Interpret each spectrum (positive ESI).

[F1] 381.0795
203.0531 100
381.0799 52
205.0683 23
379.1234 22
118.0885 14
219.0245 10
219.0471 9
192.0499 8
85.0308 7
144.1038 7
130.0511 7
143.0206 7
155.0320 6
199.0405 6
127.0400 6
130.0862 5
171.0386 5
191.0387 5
Best ion formula, uncertain: C15H18NaO10+. Confidence 0.70. It comes off at 16 s.
Annotated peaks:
- 127.0400 C6H7O3+
- 155.0320 C5H8NaO4+
- 199.0405 C12H7O3+
- 203.0531 C6H12NaO6+
- 381.0799 precursor

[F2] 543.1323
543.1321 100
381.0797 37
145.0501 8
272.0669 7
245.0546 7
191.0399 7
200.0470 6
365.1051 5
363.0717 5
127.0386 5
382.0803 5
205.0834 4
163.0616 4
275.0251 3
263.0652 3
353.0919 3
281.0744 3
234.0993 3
Neutral losses: C6H10O5 to 381.0797, C6H12O6 to 363.0717. Formula: undetermined. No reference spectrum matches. It comes off at 17 s.

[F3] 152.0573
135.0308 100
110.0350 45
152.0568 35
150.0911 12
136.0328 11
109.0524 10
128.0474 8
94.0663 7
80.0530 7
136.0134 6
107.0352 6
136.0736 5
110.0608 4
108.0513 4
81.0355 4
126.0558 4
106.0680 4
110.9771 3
Ion formula C5H6N5O+; adduct and structure open. Class: Imidazopyrimidines. This scan alone may not settle the call. Confidence 0.98. It comes off at 24 s.
Annotated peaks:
- 107.0352 C4H3N4+
- 109.0524 C4H5N4+
- 110.0350 C4H4N3O+
- 135.0308 C5H3N4O+
- 152.0568 precursor

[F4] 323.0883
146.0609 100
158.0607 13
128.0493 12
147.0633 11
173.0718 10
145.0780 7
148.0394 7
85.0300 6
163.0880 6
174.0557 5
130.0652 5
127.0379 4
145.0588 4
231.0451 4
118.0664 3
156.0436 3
Small ions: 130.0652 C9H8N+, 128.0493 C9H6N+. Formula: undetermined. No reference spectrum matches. It comes off at 28 s.

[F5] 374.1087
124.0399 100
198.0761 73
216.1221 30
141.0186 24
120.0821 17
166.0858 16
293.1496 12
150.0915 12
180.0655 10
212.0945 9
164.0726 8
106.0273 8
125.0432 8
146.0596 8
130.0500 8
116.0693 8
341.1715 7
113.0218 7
Likely formula C15H19NO10 ([M+H]+, ion C15H20NO10+). Class: Organooxygen compounds. This scan alone may not settle the call. Confidence 0.87. It comes off at 35 s.
Ranked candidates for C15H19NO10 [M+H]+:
- O=C(OCC(O)COC1OC(C(=O)O)C(O)C(O)C1O)c1cccnc1 (in silico), p=0.14
- O=C(OCC(CO)OC1OC(C(=O)O)C(O)C(O)C1O)c1cccnc1 (in silico), p=0.06
- not listed, p=0.80
Annotated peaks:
- 120.0821 C8H10N+
- 124.0399 C6H6NO2+
- 130.0500 C5H8NO3+
- 141.0186 C6H5O4+
- 150.0915 C9H12NO+
- 180.0655 C9H10NO3+
- 198.0761 C9H12NO4+

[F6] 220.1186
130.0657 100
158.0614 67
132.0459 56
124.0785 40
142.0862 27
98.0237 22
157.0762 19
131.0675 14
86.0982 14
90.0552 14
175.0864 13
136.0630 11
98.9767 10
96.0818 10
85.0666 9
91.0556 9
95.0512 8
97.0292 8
Small ions: 96.0818 C6H10N+, 91.0556 C7H7+, 90.0552 C3H8NO2+. Formula: undetermined. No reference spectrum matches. It comes off at 36 s.

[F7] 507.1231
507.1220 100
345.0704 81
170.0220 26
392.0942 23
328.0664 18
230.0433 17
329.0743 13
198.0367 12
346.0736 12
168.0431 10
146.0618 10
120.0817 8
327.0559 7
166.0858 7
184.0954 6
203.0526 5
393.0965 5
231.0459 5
Neutral losses: C6H10O5 to 345.0704. Small ions: 120.0817 C8H10N+. Formula: undetermined. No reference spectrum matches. It comes off at 37 s.

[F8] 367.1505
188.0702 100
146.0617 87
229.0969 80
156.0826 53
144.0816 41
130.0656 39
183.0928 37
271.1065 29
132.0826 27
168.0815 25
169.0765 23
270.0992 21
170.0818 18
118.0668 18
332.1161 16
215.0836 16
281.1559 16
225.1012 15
Likely formula C17H22N2O7 ([M+H]+, ion C17H23N2O7+). Confidence 0.96. It comes off at 52 s.
Ranked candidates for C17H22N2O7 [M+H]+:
- 1-beta-D-Glucopyranosyl-L-tryptophan, NC(Cc1cn(C2OC(CO)C(O)C(O)C2O)c2ccccc12)C(=O)O, p=0.18
- O=CC(NC(Cc1c[nH]c2ccccc12)C(=O)O)C(O)C(O)C(O)CO (in silico), p=0.04
- not listed, p=0.78
Annotated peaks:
- 130.0656 C9H8N+
- 144.0816 C10H10N+
- 146.0617 C9H8NO+
- 156.0826 C11H10N+
- 168.0815 C12H10N+
- 169.0765 C11H9N2+
- 170.0818 C8H12NO3+
- 183.0928 C12H11N2+
- 215.0836 C12H11N2O2+
- 225.1012 C11H15NO4+•
- 229.0969 C10H15NO5+•
- 270.0992 C12H16NO6+
- 271.1065 C12H17NO6+•
- 332.1161 C17H18NO6+

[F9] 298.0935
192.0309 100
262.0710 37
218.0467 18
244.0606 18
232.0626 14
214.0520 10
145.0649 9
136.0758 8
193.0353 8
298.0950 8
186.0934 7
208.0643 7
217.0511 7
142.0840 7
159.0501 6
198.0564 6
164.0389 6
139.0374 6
Best ion formula, uncertain: C13H16NO7+. Confidence 0.75. It comes off at 53 s.
Annotated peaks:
- 136.0758 C8H10NO+
- 145.0649 C10H9O+
- 186.0934 C12H12NO+
- 192.0309 C9H6NO4+
- 198.0564 C12H8NO2+
- 214.0520 C12H8NO3+
- 217.0511 C12H9O4+
- 218.0467 C11H8NO4+
- 232.0626 C12H10NO4+
- 244.0606 C13H10NO4+
- 262.0710 C13H12NO5+
- 298.0950 precursor

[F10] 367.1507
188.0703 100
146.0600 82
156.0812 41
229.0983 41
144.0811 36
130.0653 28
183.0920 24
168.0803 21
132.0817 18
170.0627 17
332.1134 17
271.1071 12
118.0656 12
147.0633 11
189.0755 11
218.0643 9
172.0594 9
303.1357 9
[M+H]+ of C17H22N2O7, probably 1-beta-D-Glucopyranosyl-L-tryptophan, NC(Cc1cn(C2OC(CO)C(O)C(O)C2O)c2ccccc12)C(=O)O. Confidence 0.70. It comes off at 54 s.
Ranked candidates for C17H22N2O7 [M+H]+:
- 1-beta-D-Glucopyranosyl-L-tryptophan, NC(Cc1cn(C2OC(CO)C(O)C(O)C2O)c2ccccc12)C(=O)O, p=0.70
- Tryptophan 2-C-mannoside, NC(Cc1c(C2OC(CO)C(O)C(O)C2O)[nH]c2ccccc12)C(=O)O, p=0.09
- not listed, p=0.21
Annotated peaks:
- 118.0656 C8H8N+
- 130.0653 C9H8N+ indolylmethyl (quinolinium)
- 132.0817 C9H10N+
- 144.0811 C10H10N+
- 146.0600 C9H8NO+
- 156.0812 C11H10N+
- 183.0920 C12H11N2+
- 229.0983 C13H13N2O2+
- 271.1071 C12H17NO6+•
- 303.1357 C16H19N2O4+
- 332.1134 C17H18NO6+

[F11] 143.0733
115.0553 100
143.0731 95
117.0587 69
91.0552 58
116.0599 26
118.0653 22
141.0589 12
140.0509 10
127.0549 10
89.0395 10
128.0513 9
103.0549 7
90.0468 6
Small ions: 127.0549 C10H7+, 115.0553 C9H7+, 103.0549 C8H7+, 91.0552 C7H7+, 89.0395 C7H5+. Often a marker: 91.0552 (benzyl or tropylium); isomers are possible. Formula: undetermined. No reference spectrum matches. It comes off at 63 s.

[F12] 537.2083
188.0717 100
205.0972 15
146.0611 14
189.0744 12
Formula: undetermined. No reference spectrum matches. It comes off at 64 s.

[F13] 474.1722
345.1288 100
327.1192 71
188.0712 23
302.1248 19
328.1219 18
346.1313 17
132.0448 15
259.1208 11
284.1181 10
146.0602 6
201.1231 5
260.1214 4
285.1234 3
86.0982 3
[M+H]+ of C20H23N7O7, probably Folinic acid, Nc1nc(=O)c2c([nH]1)NCC(CNc1ccc(C(=O)NC(CCC(=O)O)C(=O)O)cc1)N2C=O. Class: Carboxylic acids and derivatives. Confidence 0.74. It comes off at 73 s.
Ranked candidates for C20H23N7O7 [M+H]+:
- Folinic acid, Nc1nc(=O)c2c([nH]1)NCC(CNc1ccc(C(=O)NC(CCC(=O)O)C(=O)O)cc1)N2C=O, p=0.74
- CN1C(=O)c2nc(N)nc(=O)n2CC1CNc1ccc(C(=O)NC(CCC(=O)O)C(=O)O)cc1, p=0.05
- 10-Formyltetrahydrofolate, Nc1nc2c(c(=O)[nH]1)NC(CN(C=O)c1ccc(C(=O)NC(CCC(=O)O)C(=O)O)cc1)CN2, p=0.03
- not listed, p=0.18
Annotated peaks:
- 132.0448 C8H6NO+
- 146.0602 C9H8NO+
- 188.0712 C11H10NO2+
- 259.1208 C13H15N4O2+
- 345.1288 C12H19N5O7+•

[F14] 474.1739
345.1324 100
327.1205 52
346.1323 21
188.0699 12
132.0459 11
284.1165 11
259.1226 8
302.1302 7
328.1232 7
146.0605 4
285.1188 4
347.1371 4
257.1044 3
[M+H]+ of C20H23N7O7, probably Folinic acid, Nc1nc(=O)c2c([nH]1)NCC(CNc1ccc(C(=O)NC(CCC(=O)O)C(=O)O)cc1)N2C=O. Class: Carboxylic acids and derivatives. Confidence 0.74. It comes off at 74 s.
Ranked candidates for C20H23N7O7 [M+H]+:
- Folinic acid, Nc1nc(=O)c2c([nH]1)NCC(CNc1ccc(C(=O)NC(CCC(=O)O)C(=O)O)cc1)N2C=O, p=0.74
- CN1C(=O)c2nc(N)nc(=O)n2CC1CNc1ccc(C(=O)NC(CCC(=O)O)C(=O)O)cc1, p=0.05
- 10-Formyltetrahydrofolate, Nc1nc2c(c(=O)[nH]1)NC(CN(C=O)c1ccc(C(=O)NC(CCC(=O)O)C(=O)O)cc1)CN2, p=0.03
- not listed, p=0.18
Annotated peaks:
- 132.0459 C8H6NO+
- 284.1165 C14H14N5O2+
- 345.1324 C15H17N6O4+

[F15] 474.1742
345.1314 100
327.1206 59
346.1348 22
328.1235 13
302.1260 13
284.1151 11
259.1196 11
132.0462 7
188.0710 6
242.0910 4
[M+H]+ of C20H23N7O7, probably Folinic acid, Nc1nc(=O)c2c([nH]1)NCC(CNc1ccc(C(=O)NC(CCC(=O)O)C(=O)O)cc1)N2C=O. Class: Carboxylic acids and derivatives. Confidence 0.75. It comes off at 78 s.
Ranked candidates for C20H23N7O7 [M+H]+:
- Folinic acid, Nc1nc(=O)c2c([nH]1)NCC(CNc1ccc(C(=O)NC(CCC(=O)O)C(=O)O)cc1)N2C=O, p=0.75
- CN1C(=O)c2nc(N)nc(=O)n2CC1CNc1ccc(C(=O)NC(CCC(=O)O)C(=O)O)cc1, p=0.05
- 10-Formyltetrahydrofolate, Nc1nc2c(c(=O)[nH]1)NC(CN(C=O)c1ccc(C(=O)NC(CCC(=O)O)C(=O)O)cc1)CN2, p=0.03
- not listed, p=0.17
Annotated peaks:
- 188.0710 C11H10NO2+
- 345.1314 C15H17N6O4+

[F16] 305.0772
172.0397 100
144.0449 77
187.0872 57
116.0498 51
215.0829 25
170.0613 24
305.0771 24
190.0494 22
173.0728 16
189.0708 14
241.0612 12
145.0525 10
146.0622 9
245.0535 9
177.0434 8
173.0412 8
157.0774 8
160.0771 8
Tentatively 2-(2-oxo-1,2-dihydroquinoline-4-carboxamido)succinic acid, O=C(O)CC(NC(=O)c1cc(O)nc2ccccc12)C(=O)O or a related isomer (C14H12N2O6, [M+H]+). Class: Carboxylic acids and derivatives. Confidence 0.50. It comes off at 101 s.
Ranked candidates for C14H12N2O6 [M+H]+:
- 2-(2-oxo-1,2-dihydroquinoline-4-carboxamido)succinic acid, O=C(O)CC(NC(=O)c1cc(O)nc2ccccc12)C(=O)O, p=0.30
- not listed, p=0.70
Annotated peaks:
- 116.0498 C8H6N+
- 144.0449 C9H6NO+
- 145.0525 C9H7NO+•
- 157.0774 C10H9N2+
- 160.0771 C10H10NO+
- 170.0613 C11H8NO+
- 172.0397 C10H6NO2+
- 173.0728 C10H9N2O+
- 187.0872 C11H11N2O+
- 215.0829 C12H11N2O2+
- 241.0612 C13H9N2O3+
- 305.0771 precursor

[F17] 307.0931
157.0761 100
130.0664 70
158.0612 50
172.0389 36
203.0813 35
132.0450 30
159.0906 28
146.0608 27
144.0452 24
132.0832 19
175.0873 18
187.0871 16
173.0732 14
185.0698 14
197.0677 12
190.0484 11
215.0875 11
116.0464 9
Small ions: 157.0761 C10H9N2+, 130.0664 C9H8N+. Often a marker: 130.0664 (indole methylene); isomers are possible. Formula: undetermined. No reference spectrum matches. It comes off at 132 s.

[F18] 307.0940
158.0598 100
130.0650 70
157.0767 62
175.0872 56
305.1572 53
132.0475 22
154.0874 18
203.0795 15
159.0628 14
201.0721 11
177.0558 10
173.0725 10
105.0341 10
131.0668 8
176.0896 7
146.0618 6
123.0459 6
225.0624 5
Small ions: 157.0767 C10H9N2+, 154.0874 C8H12NO2+, 130.0650 C9H8N+. Often a marker: 130.0650 (indole methylene); isomers are possible. Formula: undetermined. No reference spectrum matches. It comes off at 141 s.

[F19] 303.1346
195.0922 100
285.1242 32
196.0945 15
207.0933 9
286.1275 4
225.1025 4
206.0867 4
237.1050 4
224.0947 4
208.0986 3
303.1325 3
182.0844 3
[M+H]+ of C16H18N2O4; best candidate, uncertain: Aspergillspin B, OCC(O)C(O)CC(O)c1nccc2c1[nH]c1ccccc12. Class: Harmala alkaloids. Confidence 0.63. It comes off at 150 s.
Ranked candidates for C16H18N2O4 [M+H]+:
- Aspergillspin B, OCC(O)C(O)CC(O)c1nccc2c1[nH]c1ccccc12, p=0.63
- not listed, p=0.37
Annotated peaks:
- 195.0922 C13H11N2+
- 207.0933 C14H11N2+
- 225.1025 C14H13N2O+
- 285.1242 C16H17N2O3+
- 303.1325 precursor

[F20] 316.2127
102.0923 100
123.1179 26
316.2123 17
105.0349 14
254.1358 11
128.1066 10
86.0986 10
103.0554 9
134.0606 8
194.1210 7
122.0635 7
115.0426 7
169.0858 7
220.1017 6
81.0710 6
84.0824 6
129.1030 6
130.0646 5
Likely formula C16H29NO5 ([M+H]+, ion C16H30NO5+). Confidence 0.81. It comes off at 156 s.
Ranked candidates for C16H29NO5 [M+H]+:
- COC(=O)CCC(=O)OCCN1C(C)(C)CC(O)CC1(C)C, p=0.20
- COC(=O)CCC(=O)OC1CC(C)(C)N(CCO)C(C)(C)C1 (in silico), p=0.06
- not listed, p=0.74
Annotated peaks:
- 81.0710 C6H9+
- 102.0923 C5H12NO+
- 103.0554 C8H7+
- 105.0349 C7H5O+
- 123.1179 C9H15+
- 134.0606 C8H8NO+
- 169.0858 C9H13O3+
- 316.2123 precursor

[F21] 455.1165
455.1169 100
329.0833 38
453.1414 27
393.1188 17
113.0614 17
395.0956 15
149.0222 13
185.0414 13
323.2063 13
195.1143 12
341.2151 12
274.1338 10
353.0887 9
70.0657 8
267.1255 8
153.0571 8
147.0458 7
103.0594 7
Neutral losses: C2H4O2 to 395.0956. Small ions: 70.0657 C4H8N+. Often a marker: 70.0657 (proline immonium); isomers are possible. Formula: undetermined. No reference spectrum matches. It comes off at 165 s.

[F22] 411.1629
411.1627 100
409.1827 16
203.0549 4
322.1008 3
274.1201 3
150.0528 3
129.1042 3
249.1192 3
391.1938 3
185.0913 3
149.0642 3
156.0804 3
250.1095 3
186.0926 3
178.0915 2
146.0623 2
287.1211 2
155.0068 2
Formula: undetermined. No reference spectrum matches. It comes off at 169 s.

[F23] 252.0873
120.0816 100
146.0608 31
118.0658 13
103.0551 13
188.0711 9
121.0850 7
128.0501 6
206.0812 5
[M+H]+ of C12H13NO5; best candidate, uncertain: n-carboxyacetyl-d-phenylalanine, O=C(O)CC(=O)NC(Cc1ccccc1)C(=O)O. Confidence 0.52. It comes off at 175 s.
Ranked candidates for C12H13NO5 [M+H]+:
- n-carboxyacetyl-d-phenylalanine, O=C(O)CC(=O)NC(Cc1ccccc1)C(=O)O, p=0.52
- not listed, p=0.48
Annotated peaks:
- 103.0551 C8H7+
- 118.0658 C8H8N+
- 120.0816 C8H10N+
- 128.0501 C9H6N+
- 146.0608 C9H8NO+
- 188.0711 C11H10NO2+
- 206.0812 C11H12NO3+

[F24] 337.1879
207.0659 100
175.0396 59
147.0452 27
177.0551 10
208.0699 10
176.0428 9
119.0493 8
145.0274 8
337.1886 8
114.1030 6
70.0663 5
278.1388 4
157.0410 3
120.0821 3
[M+H]+ of C16H24N4O4; best candidate, uncertain: Sinapoylagmatine, COc1cc(C=CC(=O)NCCCCN=C(N)N)cc(OC)c1O. Class: Cinnamic acids and derivatives. Confidence 0.64. It comes off at 178 s.
Ranked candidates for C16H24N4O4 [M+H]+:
- Sinapoylagmatine, COc1cc(C=CC(=O)NCCCCN=C(N)N)cc(OC)c1O, p=0.64
- not listed, p=0.36
Annotated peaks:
- 70.0663 C4H8N+
- 114.1030 C5H12N3+
- 119.0493 C8H7O+
- 147.0452 C9H7O2+
- 175.0396 C10H7O3+
- 177.0551 C10H9O3+
- 207.0659 C11H11O4+
- 337.1886 precursor

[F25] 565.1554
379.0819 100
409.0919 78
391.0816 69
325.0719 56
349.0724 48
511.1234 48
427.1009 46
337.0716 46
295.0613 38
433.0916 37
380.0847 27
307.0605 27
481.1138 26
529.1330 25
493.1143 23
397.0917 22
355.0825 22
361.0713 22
Ion formula C26H29O14+; adduct and structure open. It comes off at 183 s.

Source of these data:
Organism: Ceratotherium simum simum
Instrument: maXis
Study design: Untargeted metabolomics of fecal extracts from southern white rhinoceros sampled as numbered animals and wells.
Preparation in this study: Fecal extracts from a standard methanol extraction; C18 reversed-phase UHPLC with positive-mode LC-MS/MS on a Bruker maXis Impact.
Run details: extract: methanol; material: feces; method: C18 RP-UHPLC, positive mode, Bruker maXis Impact
Data set: SD Zoo - TheWilds - Maxis
Keywords: Rhino, fecal
